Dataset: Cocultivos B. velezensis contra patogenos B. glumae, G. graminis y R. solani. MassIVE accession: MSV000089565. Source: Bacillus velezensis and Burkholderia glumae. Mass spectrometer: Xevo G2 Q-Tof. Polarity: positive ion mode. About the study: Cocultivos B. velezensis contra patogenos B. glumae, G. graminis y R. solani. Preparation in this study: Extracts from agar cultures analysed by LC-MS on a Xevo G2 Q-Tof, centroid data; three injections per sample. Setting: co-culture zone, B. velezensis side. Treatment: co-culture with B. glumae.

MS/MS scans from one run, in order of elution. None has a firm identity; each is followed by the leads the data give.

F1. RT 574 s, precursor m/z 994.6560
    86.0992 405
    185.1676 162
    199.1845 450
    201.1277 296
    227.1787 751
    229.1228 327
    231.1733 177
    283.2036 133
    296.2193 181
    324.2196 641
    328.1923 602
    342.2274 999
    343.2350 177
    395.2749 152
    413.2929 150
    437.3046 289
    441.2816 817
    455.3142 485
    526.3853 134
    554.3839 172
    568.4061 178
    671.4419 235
Tentatively CC(C)CCCCCCCC1CC(=O)NC(CCC(=O)O)C(=O)NC(CC(C)C)C(=O)NC(CC(C)C)C(=O)NC(C(C)C)C(=O)NC(CC(=O)O)C(=O)NC(CC(C)C)C(=O)NC(C(C)C)C(=O)O1 or a related isomer (C50H87N7O13, [M+H]+). Class: Peptidomimetics. This scan alone may not settle the call.
Chance of each structure for C50H87N7O13 [M+H]+: CC(C)CCCCCCCC1CC(=O)NC(CCC(=O)O)C(=O)NC(CC(C)C)C(=O)NC(CC(C)C)C(=O)NC(C(C)C)C(=O)NC(CC(=O)O)C(=O)NC(CC(C)C)C(=O)NC(C(C)C)C(=O)O1 11% | CCC(C)CCCCCCC1CC(=O)NC(CCC(=O)O)C(=O)NC(CC(C)C)C(=O)NC(CC(C)C)C(=O)NC(C(C)C)C(=O)NC(CC(=O)O)C(=O)NC(CC(C)C)C(=O)NC(C(C)C)C(=O)O1 3% | not listed 86%
Fragment ions: 201.1277: C12H15N3+• | 283.2036: C15H27N2O3+ | 296.2193: C12H30N3O5+ | 328.1923: C20H26NO3+ | 395.2749: C30H35+

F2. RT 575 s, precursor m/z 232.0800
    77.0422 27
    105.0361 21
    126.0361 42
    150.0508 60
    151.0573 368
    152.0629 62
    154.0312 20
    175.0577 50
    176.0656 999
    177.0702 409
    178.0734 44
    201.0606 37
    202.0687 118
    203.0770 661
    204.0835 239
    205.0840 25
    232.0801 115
Neutral losses: CO to 204.0835, CH2O to 202.0687. Formula: undetermined. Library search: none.

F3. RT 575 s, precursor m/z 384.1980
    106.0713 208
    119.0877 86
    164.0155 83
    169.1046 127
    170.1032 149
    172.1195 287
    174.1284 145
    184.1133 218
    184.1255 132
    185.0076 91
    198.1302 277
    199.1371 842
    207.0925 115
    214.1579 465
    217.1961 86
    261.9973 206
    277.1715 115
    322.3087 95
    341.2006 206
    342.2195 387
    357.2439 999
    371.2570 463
Small ions: 174.1284 C12H16N+. Formula: undetermined. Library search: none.

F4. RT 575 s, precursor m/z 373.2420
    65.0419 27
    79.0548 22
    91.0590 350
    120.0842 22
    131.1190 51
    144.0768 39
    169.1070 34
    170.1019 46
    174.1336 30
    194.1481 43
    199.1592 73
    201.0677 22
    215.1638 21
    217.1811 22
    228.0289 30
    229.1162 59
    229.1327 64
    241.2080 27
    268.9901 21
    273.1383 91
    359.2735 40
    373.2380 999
Small ions: 131.1190 C6H15N2O+, 79.0548 C6H7+. Formula: undetermined. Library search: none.

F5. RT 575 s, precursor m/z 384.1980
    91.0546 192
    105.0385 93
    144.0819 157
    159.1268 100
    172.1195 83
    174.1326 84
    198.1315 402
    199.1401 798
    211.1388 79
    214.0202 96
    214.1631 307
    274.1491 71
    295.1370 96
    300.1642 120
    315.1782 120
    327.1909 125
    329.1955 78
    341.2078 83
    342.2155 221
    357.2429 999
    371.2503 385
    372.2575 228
Small ions: 144.0819 C10H10N+, 91.0546 C7H7+. Often a marker: 91.0546 (benzyl or tropylium); isomers are possible. Formula: undetermined. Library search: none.

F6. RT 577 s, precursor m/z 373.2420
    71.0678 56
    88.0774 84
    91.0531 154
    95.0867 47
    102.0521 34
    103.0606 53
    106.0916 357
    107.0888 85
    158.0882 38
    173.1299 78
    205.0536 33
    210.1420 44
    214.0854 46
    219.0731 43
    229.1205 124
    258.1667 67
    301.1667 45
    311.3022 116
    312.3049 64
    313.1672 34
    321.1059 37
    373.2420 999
Small ions: 173.1299 C8H17N2O2+, 95.0867 C7H11+. Formula: undetermined. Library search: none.

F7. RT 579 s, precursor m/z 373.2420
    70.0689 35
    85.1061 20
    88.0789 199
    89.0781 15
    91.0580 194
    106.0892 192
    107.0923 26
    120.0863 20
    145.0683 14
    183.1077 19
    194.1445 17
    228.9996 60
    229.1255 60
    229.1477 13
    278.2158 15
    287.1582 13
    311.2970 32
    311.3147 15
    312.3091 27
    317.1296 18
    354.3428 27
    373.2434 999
Formula: undetermined. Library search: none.

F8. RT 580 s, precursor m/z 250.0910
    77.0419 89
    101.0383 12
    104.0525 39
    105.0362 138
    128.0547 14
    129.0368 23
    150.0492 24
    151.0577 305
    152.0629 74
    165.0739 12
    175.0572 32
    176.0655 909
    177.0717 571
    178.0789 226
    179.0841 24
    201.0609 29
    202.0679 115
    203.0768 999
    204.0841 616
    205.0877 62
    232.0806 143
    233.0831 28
Neutral losses: H2O to 232.0806, CH2O2 to 204.0841. Formula: undetermined. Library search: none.
